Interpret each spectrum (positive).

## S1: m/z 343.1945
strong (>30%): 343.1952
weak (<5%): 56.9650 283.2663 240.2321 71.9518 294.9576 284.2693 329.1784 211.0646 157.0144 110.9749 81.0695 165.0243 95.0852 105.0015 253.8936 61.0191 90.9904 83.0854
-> Fragments with one fitting formula: 95.0852 C7H11+, 83.0854 C6H11+, 81.0695 C6H9+. Retention 16.3 min. Energy setting: 32.

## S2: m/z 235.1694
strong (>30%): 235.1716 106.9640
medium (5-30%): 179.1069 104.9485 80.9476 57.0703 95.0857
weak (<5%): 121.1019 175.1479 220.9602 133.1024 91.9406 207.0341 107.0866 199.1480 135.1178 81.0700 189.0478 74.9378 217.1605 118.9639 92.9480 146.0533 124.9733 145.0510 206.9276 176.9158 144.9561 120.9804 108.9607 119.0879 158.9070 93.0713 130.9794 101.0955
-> Losses from the precursor: C4H8 to 179.1069. Fragments with one fitting formula: 121.1019 C9H13+, 95.0857 C7H11+, 81.0700 C6H9+, 57.0703 C4H9+. The spectrum may be mixed. Retention 16.3 min. Energy setting: 32.

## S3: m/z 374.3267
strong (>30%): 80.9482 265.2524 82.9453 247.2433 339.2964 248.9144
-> Ion formula C21H44NO4+; adduct and structure open. Some main peaks are unassigned, so the spectrum may be mixed. Retention 16.4 min. Energy setting: 32.

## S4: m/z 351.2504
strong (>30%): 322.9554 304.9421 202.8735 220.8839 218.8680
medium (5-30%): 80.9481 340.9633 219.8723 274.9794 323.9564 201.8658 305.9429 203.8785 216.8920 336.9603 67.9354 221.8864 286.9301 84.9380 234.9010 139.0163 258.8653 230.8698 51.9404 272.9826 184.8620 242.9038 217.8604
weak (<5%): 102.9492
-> Tentative composition C19H36NaO4+. Another ion of the same compound would help confirm this. Some main peaks are unassigned, so the spectrum may be mixed. The spectrum may be mixed. Retention 16.4 min. Energy setting: 32.

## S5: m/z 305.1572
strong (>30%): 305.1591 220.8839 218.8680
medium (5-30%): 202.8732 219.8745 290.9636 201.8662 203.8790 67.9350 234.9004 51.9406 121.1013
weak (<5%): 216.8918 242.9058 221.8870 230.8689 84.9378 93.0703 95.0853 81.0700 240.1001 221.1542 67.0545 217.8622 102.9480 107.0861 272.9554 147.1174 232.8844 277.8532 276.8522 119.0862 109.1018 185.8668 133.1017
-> Fragments with one fitting formula: 121.1013 C9H13+, 107.0861 C8H11+, 95.0853 C7H11+, 93.0703 C7H9+, 81.0700 C6H9+, 67.0545 C5H7+. The spectrum may be mixed. Retention 16.3 min. Energy setting: 32.

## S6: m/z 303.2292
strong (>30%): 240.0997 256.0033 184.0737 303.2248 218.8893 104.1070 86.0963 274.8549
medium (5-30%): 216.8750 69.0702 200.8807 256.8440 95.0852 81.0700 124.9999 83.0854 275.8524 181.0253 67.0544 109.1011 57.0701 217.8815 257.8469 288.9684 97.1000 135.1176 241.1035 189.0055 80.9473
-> Fragments with one fitting formula: 109.1011 C8H13+, 104.1070 C5H14NO+, 95.0852 C7H11+, 86.0963 C5H12N+, 83.0854 C6H11+, 81.0700 C6H9+, 69.0702 C5H9+, 67.0544 C5H7+, 57.0701 C4H9+. Commonly read as 104.1070 (choline), though other structures fit. Retention 16.4 min. Energy setting: 32.

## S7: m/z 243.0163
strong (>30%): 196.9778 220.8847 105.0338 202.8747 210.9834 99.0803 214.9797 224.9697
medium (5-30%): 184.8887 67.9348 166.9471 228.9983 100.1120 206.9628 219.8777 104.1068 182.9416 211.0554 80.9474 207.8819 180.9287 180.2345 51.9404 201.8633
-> Likely inorganic or metal-containing ion. The spectrum may be mixed. Retention 16.4 min. Energy setting: 32.

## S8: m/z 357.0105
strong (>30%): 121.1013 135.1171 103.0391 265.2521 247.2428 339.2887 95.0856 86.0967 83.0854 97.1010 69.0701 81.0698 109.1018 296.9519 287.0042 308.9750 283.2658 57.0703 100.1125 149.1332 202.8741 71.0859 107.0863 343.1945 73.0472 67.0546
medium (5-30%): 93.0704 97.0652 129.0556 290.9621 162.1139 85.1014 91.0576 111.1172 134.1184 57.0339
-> Likely inorganic or metal-containing ion. A better scan would help confirm this. The spectrum may be mixed. Retention 16.4 min. Energy setting: 32.

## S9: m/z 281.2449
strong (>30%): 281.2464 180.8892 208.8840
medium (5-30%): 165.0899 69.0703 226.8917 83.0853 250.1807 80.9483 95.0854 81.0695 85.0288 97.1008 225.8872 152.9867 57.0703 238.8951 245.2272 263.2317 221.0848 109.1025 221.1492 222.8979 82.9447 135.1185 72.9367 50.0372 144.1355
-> Tentative composition C18H33O2+. The spectrum may be mixed. Retention 16.3 min. Energy setting: 32.

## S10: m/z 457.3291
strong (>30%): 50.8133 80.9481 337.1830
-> Ion formula C27H46NaO4+; adduct and structure open. Another ion of the same compound would help confirm this. The spectrum may be mixed. Retention 16.4 min. Energy setting: 32.

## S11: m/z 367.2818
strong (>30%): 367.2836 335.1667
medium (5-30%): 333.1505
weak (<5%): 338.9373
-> Tentative composition C20H40NaO4+. Another ion of the same compound would help confirm this. Retention 16.3 min. Energy setting: 32.

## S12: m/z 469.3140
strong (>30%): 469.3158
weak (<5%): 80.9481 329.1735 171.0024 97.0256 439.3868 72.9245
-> Ion formula C24H46NaO7+; adduct and structure open. Another ion of the same compound would help confirm this. Retention 16.4 min. Energy setting: 32.

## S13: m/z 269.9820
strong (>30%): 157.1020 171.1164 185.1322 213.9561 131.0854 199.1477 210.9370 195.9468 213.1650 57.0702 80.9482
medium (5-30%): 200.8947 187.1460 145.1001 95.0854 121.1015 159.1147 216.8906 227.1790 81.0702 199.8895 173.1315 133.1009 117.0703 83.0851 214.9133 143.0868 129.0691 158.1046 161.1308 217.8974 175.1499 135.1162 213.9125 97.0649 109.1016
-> Likely inorganic or metal-containing ion. A better scan would help confirm this. The spectrum may be mixed. Retention 16.3 min. Energy setting: 32.

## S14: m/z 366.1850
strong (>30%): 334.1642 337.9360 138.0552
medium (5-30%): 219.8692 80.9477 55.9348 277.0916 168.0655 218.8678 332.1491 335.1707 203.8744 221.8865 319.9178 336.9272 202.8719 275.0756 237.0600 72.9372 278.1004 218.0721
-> Probably not a sample metabolite as such: iron adduct ion, FeC14H35N4OCl+. A better scan would help confirm this. Retention 16.4 min. Energy setting: 32.

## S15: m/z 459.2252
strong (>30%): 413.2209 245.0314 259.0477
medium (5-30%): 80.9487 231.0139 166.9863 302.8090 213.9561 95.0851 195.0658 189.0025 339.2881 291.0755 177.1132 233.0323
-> Losses from the precursor: CH2O2 to 413.2209. Fragments with one fitting formula: 95.0851 C7H11+. Retention 16.4 min. Energy setting: 32.

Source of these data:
Organism or sample type: Homo sapiens
Acquired on: Thermo Q Exactive HF-X Orbitrap
Material: seminal plasma
Birth outcome: Live birth
Clinical group: low semen quality
This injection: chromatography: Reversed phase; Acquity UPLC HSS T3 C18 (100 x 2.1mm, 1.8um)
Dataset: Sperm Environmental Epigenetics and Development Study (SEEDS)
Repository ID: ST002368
